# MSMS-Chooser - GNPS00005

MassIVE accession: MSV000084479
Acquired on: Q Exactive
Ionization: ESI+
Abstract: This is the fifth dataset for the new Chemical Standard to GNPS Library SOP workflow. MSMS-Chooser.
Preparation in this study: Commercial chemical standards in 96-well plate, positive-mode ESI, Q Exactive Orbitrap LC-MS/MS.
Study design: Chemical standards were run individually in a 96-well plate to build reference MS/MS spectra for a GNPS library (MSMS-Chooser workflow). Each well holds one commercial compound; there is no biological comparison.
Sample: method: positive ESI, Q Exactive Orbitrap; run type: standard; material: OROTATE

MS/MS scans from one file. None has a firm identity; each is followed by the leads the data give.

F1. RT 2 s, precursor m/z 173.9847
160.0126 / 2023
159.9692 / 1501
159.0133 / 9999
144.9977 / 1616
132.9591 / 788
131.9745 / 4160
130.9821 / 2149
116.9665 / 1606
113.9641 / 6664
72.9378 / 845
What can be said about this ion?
Likely inorganic or metal-containing ion. Confidence 0.80.

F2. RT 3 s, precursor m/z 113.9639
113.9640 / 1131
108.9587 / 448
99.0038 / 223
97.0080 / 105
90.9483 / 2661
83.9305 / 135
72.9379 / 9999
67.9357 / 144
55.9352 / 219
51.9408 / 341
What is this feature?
Probably not a sample metabolite as such: iron adduct ion, FeC2H4NO+. Confidence 0.97.

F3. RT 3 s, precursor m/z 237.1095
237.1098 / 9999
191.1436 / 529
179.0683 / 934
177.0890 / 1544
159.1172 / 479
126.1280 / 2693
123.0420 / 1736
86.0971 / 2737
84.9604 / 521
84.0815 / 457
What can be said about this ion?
Precursor loses C2H4O2 to 177.0890. Formula: undetermined. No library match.

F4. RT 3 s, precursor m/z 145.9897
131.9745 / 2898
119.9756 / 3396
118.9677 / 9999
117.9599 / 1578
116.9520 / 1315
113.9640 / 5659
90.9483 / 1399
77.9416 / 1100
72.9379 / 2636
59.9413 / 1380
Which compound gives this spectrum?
Likely inorganic or metal-containing ion. Confidence 0.80.

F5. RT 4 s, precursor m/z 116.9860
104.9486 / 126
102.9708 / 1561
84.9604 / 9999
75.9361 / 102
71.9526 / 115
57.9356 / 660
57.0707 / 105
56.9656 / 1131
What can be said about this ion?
Likely inorganic or metal-containing ion. Confidence 0.80.

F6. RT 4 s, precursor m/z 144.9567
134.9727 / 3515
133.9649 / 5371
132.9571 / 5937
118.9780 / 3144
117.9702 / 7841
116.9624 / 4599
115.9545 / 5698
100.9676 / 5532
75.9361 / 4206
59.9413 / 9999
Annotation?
Likely inorganic or metal-containing ion. Confidence 0.80.

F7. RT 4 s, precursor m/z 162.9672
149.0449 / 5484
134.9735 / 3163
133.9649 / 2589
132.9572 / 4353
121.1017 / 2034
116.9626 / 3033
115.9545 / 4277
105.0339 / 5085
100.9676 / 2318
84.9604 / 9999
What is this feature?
Likely inorganic or metal-containing ion. Confidence 0.80.

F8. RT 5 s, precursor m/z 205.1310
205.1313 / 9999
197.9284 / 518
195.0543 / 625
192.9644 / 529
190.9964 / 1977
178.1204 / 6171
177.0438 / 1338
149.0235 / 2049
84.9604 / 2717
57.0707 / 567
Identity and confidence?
Tentative composition C10H18N2NaO+.

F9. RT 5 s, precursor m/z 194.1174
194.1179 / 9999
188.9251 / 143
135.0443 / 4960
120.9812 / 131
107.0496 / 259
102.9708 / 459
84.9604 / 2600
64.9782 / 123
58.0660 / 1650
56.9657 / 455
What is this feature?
Tentatively (4-carboxyphenyl)methyl-trimethylazanium, C[N+](C)(C)Cc1ccc(C(=O)O)cc1 (C11H16NO2, [M]+). Confidence 0.53.
Peak formulas, by exact mass: m/z 194.1179 C11H16NO2+ (precursor) | m/z 135.0443 C8H7O2+ | m/z 107.0496 C7H7O+ | m/z 58.0660 C3H8N+
Chance of each structure for C11H16NO2 [M]+: (4-carboxyphenyl)methyl-trimethylazanium, C[N+](C)(C)Cc1ccc(C(=O)O)cc1, p=0.53 | (3-carboxyphenyl)methyl-trimethylazanium, C[N+](C)(C)Cc1cccc(C(=O)O)c1, p=0.05 | something else, p=0.42

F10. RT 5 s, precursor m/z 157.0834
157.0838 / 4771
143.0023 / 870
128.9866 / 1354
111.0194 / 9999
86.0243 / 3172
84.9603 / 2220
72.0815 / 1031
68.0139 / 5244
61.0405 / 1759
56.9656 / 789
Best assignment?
Small ions: 86.0243 C3H4NO2+. Formula: undetermined. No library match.

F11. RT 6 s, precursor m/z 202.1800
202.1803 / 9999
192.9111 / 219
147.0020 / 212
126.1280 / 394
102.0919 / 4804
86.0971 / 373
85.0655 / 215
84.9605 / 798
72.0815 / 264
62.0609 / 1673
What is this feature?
Likely 4-Hydroxy-1-(2-hydroxyethyl)-2,2,6,6-tetramethylpiperidine, CC1(C)CC(O)CC(C)(C)N1CCO (C11H23NO2, [M+H]+). Likely class: Piperidines. Confidence 0.75.
Peak formulas, by exact mass: m/z 202.1803 C11H24NO2+ (precursor) | m/z 126.1280 C8H16N+ | m/z 102.0919 C5H12NO+ | m/z 86.0971 C5H12N+ | m/z 85.0655 C5H9O+ | m/z 72.0815 C4H10N+ | m/z 62.0609 C2H8NO+
Chance of each structure for C11H23NO2 [M+H]+: 4-Hydroxy-1-(2-hydroxyethyl)-2,2,6,6-tetramethylpiperidine, CC1(C)CC(O)CC(C)(C)N1CCO, p=0.75 | 1-(2-hydroxyethyl)-2,2,5,6-tetramethylpiperidin-4-ol, CC1C(O)CC(C)(C)N(CCO)C1C, p=0.04 | 1-(2-hydroxyethyl)-2,2,5,5-tetramethylpiperidin-4-ol, CC1(C)CN(CCO)C(C)(C)CC1O, p=0.04 | something else, p=0.17

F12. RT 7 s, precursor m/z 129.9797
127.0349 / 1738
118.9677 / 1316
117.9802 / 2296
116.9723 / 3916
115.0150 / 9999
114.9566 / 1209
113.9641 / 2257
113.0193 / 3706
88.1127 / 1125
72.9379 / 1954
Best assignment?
Likely inorganic or metal-containing ion. Confidence 0.80.

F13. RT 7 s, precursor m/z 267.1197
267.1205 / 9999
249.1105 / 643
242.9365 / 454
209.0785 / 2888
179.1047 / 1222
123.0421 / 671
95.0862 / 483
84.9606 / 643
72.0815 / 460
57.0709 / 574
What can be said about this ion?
Precursor loses H2O to 249.1105. Small ions: 95.0862 C7H11+, 72.0815 C4H10N+. Formula: undetermined. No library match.

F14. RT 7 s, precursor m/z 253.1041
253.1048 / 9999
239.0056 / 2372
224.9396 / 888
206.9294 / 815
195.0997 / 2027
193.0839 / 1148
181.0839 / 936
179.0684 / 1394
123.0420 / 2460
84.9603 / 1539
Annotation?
Precursor loses C2H4O2 to 193.0839. Formula: undetermined. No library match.

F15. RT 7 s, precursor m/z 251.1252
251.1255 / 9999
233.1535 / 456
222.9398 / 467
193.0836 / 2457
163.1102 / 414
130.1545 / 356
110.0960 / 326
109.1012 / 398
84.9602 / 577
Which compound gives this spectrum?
Tentative composition C12H20NaO4+. Confidence 0.70.
Peak formulas, by exact mass: m/z 251.1255 C12H20NaO4+ (precursor) | m/z 193.0836 C9H14NaO3+ | m/z 163.1102 C9H16NaO+ | m/z 109.1012 C8H13+

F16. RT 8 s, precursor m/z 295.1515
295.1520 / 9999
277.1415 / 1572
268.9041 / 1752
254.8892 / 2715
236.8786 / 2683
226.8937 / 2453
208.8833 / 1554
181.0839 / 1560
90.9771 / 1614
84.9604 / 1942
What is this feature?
Tentative composition C14H24NaO5+. This spectrum alone may not be enough to confirm it.

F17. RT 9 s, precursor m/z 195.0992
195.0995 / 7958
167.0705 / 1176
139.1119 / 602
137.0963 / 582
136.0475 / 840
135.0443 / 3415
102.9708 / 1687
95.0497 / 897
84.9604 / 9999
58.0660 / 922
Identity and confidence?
Tentative composition C9H16NaO3+. This spectrum alone may not be enough to confirm it.

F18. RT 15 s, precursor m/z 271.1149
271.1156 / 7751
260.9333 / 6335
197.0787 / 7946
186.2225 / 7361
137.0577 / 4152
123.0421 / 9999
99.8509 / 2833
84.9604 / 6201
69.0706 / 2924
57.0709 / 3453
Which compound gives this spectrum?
Tentative composition C11H20NaO6+. This spectrum alone may not be enough to confirm it.

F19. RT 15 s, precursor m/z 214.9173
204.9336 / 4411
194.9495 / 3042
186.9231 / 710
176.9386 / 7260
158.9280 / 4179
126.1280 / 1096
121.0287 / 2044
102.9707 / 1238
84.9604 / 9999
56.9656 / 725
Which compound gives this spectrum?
Likely inorganic or metal-containing ion. Confidence 0.80.

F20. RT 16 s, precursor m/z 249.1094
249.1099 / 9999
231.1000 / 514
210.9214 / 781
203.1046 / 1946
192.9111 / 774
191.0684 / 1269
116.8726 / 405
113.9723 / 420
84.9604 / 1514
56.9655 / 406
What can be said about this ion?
Tentative composition C12H18NaO4+. This spectrum alone may not be enough to confirm it.

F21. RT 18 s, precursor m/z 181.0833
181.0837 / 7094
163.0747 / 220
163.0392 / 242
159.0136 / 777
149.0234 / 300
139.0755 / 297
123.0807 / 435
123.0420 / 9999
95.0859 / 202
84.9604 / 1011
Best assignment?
Tentative composition C8H14NaO3+. Confidence 0.87.
Peak formulas, by exact mass: m/z 181.0837 C8H14NaO3+ (precursor) | m/z 123.0807 C8H11O+ | m/z 123.0420 C5H8NaO2+
Chance of each structure for C8H14O3 [M+Na]+: 1-hydroxypropyl 2-methylbut-2-enoate, CC=C(C)C(=O)OC(O)CC, p=0.27 | 4-hydroxy-4-methylheptane-2,6-dione, CC(=O)CC(C)(O)CC(C)=O, p=0.09 | 1-hydroxypropyl 3-methylbut-2-enoate, CCC(O)OC(=O)C=C(C)C, p=0.07 | 6-hydroxy-6-methylheptane-2,4-dione, CC(=O)CC(=O)CC(C)(C)O, p=0.06 | something else, p=0.51
